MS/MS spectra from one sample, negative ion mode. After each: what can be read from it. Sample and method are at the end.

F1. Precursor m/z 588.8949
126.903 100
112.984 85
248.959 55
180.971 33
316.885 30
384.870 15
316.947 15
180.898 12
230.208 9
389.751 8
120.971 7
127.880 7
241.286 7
Reads as inorganic or metal-containing ion. Eluted at 11.6 min. CE 25.

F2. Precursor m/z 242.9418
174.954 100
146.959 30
Reads as inorganic or metal-containing ion. This scan alone may not settle the call. Eluted at 11.6 min. CE 25.

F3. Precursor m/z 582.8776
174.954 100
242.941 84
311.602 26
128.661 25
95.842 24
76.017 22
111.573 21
Reads as inorganic or metal-containing ion. Eluted at 11.6 min. CE 25.

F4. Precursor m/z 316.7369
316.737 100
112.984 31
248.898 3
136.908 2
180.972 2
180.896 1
Reads as inorganic or metal-containing ion. The spectrum may be mixed. Eluted at 11.6 min. CE 25.

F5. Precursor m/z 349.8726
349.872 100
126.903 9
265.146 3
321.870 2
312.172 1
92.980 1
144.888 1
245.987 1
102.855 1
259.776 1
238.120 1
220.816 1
Reads as inorganic or metal-containing ion. This scan alone may not settle the call. Eluted at 11.7 min. CE 25.

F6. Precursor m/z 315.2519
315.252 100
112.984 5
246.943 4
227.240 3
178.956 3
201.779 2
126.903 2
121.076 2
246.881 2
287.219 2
Best ion formula, uncertain: C18H35O4-. This scan alone may not settle the call. Eluted at 11.7 min. CE 25.

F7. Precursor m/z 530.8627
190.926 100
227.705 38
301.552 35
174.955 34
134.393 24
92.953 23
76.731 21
Reads as inorganic or metal-containing ion. This scan alone may not settle the call. Eluted at 11.7 min. CE 25.

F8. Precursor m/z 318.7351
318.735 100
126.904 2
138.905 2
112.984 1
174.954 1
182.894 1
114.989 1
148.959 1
Reads as inorganic or metal-containing ion. Eluted at 11.7 min. CE 25.

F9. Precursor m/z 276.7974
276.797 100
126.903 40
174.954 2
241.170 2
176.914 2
Reads as inorganic or metal-containing ion. Eluted at 11.7 min. CE 25.

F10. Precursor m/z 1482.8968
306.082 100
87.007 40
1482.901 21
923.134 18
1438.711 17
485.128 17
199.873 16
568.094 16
Best ion formula, uncertain: C73H132N3O27-. This scan alone may not settle the call. Eluted at 11.7 min. CE 25.

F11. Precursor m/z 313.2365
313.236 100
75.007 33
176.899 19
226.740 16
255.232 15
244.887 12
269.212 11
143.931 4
Best ion formula, uncertain: C18H33O4-. This scan alone may not settle the call. Eluted at 11.8 min. CE 25.

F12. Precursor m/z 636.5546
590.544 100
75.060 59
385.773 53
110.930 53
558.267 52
Best ion formula, uncertain: C39H74NO5-. Much of the strong signal is not assigned to this ion. Eluted at 11.8 min. CE 25.

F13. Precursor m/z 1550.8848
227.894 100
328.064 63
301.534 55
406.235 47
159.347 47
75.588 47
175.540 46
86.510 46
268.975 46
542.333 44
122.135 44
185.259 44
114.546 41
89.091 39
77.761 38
Best ion formula, uncertain: C74H133N3NaO29-. This ion alone may not settle the call. Much of the strong signal is not assigned to this ion. Eluted at 11.8 min. CE 25.

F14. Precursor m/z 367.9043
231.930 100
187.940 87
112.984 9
Reads as inorganic or metal-containing ion. Eluted at 11.8 min. CE 25.

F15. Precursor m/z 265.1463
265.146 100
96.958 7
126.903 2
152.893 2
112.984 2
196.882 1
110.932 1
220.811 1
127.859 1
Reads as inorganic or metal-containing ion. Eluted at 11.8 min. CE 25.

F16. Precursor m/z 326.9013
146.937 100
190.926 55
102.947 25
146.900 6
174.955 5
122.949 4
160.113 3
Reads as inorganic or metal-containing ion. Eluted at 11.8 min. CE 25.

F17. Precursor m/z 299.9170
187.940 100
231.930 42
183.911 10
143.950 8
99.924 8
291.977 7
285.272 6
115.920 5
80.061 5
Reads as inorganic or metal-containing ion. Eluted at 11.8 min. CE 25.

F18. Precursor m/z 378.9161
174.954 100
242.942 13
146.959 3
Reads as inorganic or metal-containing ion. Eluted at 11.8 min. CE 25.

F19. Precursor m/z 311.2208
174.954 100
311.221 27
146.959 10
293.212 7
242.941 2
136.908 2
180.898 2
Best ion formula, uncertain: C18H31O4-. The call may need more than this one scan. Much of the strong signal is not assigned to this ion. The spectrum may be mixed. Eluted at 11.9 min. CE 25.

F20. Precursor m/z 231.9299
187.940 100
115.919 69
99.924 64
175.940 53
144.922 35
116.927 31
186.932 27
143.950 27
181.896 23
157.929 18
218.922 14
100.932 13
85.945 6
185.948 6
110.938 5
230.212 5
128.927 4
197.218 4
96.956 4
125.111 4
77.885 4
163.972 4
Reads as inorganic or metal-containing ion. Eluted at 11.9 min. CE 25.

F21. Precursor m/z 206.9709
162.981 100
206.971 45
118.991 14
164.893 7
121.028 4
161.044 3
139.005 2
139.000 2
Reads as inorganic or metal-containing ion. This scan alone may not settle the call. Eluted at 11.9 min. CE 25.

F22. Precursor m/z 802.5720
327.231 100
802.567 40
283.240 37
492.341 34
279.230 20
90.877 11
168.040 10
C47H81NO7P-; most likely C47H82NO7P as [M-H]-. No structure assigned. Likely class: Glycerophospholipids. Eluted at 11.9 min. CE 25.

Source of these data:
Organism or sample type: Mus musculus
MS platform: Thermo Q Exactive Plus Orbitrap
Time: 16 weeks
Material: liver
Method: negative mode, reversed phase C18
Genotype: LBP overexpression knock-in (LBP KI/KI)
Treatment: high-fat diet
Sample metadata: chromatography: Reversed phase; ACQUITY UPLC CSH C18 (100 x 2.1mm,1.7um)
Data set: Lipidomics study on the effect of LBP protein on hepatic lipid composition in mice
